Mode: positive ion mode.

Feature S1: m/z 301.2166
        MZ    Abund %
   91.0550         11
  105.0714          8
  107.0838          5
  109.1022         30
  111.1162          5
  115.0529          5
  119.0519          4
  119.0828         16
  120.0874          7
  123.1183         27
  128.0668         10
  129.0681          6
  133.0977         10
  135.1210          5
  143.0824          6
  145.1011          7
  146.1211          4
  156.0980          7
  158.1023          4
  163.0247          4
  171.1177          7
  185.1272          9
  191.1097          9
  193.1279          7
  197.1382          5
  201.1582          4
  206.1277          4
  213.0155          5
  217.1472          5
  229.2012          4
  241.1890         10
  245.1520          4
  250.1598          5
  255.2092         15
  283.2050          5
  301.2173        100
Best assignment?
Composition C20H29O2+; not identified further. Observed at 4.7 min.

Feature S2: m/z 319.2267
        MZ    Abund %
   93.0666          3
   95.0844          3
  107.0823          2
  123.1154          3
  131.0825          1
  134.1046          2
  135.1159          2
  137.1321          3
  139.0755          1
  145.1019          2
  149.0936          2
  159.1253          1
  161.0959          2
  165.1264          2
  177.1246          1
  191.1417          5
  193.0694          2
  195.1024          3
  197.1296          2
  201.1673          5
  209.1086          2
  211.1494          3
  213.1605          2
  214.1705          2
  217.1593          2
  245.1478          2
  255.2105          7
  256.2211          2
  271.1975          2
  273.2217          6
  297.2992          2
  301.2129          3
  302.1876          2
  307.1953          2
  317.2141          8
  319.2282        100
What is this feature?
Likely formula C20H30O3 ([M+H]+, ion C20H31O3+). Observed at 4.8 min.

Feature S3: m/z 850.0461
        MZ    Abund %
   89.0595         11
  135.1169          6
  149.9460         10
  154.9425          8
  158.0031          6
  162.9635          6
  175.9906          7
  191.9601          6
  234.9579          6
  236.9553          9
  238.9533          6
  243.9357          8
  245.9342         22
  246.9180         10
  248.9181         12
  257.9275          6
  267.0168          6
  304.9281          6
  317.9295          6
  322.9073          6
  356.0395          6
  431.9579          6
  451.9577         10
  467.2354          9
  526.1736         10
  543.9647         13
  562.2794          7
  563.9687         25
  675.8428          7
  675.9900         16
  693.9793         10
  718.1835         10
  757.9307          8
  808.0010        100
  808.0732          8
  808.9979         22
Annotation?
Neutral losses: C3H6 to 808.0010. Small ions: 135.1169 C10H15+, 89.0595 C4H9O2+. Observed at 4.9 min.

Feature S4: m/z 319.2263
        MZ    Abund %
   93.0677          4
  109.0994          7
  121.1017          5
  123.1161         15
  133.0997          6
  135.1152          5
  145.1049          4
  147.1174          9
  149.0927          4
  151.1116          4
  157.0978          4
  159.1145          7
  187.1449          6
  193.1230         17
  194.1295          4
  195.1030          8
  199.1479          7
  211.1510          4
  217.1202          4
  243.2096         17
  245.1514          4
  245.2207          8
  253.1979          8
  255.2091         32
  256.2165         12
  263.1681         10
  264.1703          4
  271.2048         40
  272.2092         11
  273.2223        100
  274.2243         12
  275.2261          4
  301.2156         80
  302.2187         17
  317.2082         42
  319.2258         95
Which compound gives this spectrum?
Composition C20H31O3+; not identified further. A better scan would help confirm this. Observed at 5.0 min.
Peak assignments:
319.2258 C20H31O3+ (precursor)
301.2156 C20H29O2+ (loss of H2O)
273.2223 C19H29O+ (loss of CH2O2)
271.2048 C19H27O+ (loss of CH4O2)
199.1479 C15H19+ (loss of C5H12O3)
193.1230 C12H17O2+ (loss of C8H14O)
147.1174 C11H15+ (loss of C9H16O3)
123.1161 C9H15+ (loss of C11H16O3)
121.1017 C9H13+ (loss of C11H18O3)

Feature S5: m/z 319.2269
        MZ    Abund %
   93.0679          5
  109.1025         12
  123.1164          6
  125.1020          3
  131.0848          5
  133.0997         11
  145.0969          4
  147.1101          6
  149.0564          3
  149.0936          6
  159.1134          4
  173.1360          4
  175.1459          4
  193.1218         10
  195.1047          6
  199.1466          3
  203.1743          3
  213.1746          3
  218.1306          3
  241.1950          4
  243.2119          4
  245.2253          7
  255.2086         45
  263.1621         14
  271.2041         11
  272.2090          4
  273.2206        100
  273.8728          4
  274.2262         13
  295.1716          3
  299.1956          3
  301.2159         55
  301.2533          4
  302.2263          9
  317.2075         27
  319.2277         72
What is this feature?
Composition C20H31O3+; not identified further. A better scan would help confirm this. Observed at 5.0 min.
Peak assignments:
319.2277 C20H31O3+ (precursor)
301.2159 C20H29O2+ (loss of H2O)
273.2206 C19H29O+ (loss of CH2O2)
245.2253 C18H29+ (loss of C2H2O3)
193.1218 C12H17O2+ (loss of C8H14O)
131.0848 C10H11+ (loss of C10H20O3)
123.1164 C9H15+ (loss of C11H16O3)

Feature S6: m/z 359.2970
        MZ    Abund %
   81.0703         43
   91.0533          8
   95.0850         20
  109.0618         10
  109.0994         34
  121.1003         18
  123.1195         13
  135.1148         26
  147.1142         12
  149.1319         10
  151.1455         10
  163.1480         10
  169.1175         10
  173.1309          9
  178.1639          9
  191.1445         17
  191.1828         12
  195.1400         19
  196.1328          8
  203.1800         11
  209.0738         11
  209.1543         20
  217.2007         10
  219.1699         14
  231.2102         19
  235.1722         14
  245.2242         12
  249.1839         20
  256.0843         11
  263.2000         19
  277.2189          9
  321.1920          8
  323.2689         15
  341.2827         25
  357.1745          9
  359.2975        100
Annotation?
Small ions: 149.1319 C11H17+, 95.0850 C7H11+, 81.0703 C6H9+. Observed at 5.2 min.

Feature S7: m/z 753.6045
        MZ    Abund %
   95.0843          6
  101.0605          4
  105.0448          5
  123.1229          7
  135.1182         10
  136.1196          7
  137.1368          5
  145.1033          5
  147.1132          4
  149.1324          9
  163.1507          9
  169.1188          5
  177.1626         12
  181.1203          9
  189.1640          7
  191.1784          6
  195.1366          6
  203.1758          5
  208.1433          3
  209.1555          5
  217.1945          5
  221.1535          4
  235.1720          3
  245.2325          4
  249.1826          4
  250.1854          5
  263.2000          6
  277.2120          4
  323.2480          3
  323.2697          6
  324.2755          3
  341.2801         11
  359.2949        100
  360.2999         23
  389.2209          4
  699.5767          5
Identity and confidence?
Composition C48H81O6+; not identified further. A better scan would help confirm this. Observed at 5.2 min.
Peak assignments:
359.2949 C24H39O2+
263.2000 C17H27O2+
217.1945 C16H25+
191.1784 C14H23+
189.1640 C14H21+
149.1324 C11H17+

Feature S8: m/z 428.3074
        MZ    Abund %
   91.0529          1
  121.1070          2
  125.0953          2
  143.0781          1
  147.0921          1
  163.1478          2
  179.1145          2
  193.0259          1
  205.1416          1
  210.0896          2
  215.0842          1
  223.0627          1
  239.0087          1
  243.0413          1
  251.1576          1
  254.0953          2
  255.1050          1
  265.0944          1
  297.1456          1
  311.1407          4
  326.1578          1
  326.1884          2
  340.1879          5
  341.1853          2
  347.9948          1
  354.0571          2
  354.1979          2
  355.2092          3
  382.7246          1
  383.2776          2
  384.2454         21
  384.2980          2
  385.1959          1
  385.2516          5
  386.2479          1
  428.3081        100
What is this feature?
Small ions: 163.1478 C12H19+, 147.0921 C9H11N2+. Observed at 5.2 min.

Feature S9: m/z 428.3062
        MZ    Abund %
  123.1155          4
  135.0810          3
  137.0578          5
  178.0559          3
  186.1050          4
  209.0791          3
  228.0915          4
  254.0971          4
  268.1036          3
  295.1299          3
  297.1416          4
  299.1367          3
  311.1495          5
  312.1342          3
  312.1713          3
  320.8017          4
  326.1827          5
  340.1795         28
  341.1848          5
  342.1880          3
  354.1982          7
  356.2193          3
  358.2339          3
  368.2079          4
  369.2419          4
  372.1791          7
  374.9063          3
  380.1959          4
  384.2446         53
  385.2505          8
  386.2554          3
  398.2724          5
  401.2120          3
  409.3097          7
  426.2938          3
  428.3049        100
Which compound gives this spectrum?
Tentative composition C29H38N3+. Observed at 5.3 min.

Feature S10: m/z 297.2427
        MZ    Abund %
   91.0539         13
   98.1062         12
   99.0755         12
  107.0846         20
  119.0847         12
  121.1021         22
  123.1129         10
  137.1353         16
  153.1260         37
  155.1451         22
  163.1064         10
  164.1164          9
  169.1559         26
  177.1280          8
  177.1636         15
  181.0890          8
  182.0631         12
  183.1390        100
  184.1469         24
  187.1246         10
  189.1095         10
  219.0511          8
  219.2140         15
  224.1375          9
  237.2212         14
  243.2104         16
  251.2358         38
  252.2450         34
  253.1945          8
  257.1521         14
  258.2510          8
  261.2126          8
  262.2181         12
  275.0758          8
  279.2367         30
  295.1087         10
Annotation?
Composition C18H33O3+; not identified further. Observed at 5.3 min.

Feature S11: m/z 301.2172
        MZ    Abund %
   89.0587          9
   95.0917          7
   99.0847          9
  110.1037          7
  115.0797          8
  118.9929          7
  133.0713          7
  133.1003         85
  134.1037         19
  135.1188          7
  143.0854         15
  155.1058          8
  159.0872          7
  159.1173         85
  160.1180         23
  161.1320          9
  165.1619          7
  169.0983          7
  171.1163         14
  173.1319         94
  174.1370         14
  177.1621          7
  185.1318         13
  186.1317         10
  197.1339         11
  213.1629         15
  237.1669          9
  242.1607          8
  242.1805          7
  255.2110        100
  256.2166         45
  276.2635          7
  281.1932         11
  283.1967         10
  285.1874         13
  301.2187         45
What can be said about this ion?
Composition C20H29O2+; not identified further. A better scan would help confirm this. Observed at 5.4 min.
Peak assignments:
301.2187 C20H29O2+ (precursor)
255.2110 C19H27+ (loss of CH2O2)
213.1629 C16H21+ (loss of C4H8O2)
185.1318 C14H17+ (loss of C6H12O2)
173.1319 C13H17+ (loss of C7H12O2)
171.1163 C13H15+ (loss of C7H14O2)
161.1320 C12H17+ (loss of C8H12O2)
159.1173 C12H15+ (loss of C8H14O2)
155.1058 C9H15O2+ (loss of C11H14)
143.0854 C11H11+ (loss of C9H18O2)
133.1003 C10H13+ (loss of C10H16O2)

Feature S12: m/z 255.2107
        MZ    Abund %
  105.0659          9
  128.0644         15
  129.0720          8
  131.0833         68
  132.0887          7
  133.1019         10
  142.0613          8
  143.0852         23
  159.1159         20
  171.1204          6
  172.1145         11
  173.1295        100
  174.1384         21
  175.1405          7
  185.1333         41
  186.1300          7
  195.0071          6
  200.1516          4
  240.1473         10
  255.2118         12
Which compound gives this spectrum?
Tentative composition C19H27+. May be an in-source fragment. Much of the strong signal is not assigned to this ion. Observed at 5.4 min.

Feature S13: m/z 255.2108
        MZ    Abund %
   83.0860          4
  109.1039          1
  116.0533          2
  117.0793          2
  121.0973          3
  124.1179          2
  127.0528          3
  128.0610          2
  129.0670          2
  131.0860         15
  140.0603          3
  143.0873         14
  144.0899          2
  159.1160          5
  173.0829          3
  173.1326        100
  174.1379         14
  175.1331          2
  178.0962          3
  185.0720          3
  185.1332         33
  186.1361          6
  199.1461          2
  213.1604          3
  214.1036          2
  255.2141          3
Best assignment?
Tentative composition C19H27+. May be an in-source fragment. Observed at 5.4 min.
Peak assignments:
185.1332 C14H17+ (loss of C5H10)
173.1326 C13H17+ (loss of C6H10)
159.1160 C12H15+ (loss of C7H12)
131.0860 C10H11+ (loss of C9H16)

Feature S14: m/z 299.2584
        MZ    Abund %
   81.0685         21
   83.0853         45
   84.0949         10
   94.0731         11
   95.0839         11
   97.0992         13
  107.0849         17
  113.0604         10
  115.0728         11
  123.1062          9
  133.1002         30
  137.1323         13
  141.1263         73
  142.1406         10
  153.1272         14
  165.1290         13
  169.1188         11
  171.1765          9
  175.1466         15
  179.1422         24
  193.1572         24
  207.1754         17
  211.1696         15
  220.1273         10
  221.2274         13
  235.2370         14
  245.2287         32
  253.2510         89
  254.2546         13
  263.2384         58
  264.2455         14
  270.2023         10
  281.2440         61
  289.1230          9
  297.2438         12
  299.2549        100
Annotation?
Neutral losses: 2 H2O to 263.2384. Small ions: 153.1272 C10H17O+, 137.1323 C10H17+, 83.0853 C6H11+. Observed at 5.6 min.

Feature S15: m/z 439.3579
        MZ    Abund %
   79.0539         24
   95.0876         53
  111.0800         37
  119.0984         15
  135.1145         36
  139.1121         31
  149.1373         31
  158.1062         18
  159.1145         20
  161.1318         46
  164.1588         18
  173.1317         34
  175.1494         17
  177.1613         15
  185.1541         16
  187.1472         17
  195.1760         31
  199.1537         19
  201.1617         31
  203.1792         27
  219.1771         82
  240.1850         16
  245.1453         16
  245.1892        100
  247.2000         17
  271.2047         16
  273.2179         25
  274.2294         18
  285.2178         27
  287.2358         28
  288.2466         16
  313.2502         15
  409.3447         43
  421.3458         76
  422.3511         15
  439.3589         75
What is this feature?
Composition C30H47O2+; not identified further. Observed at 5.8 min.
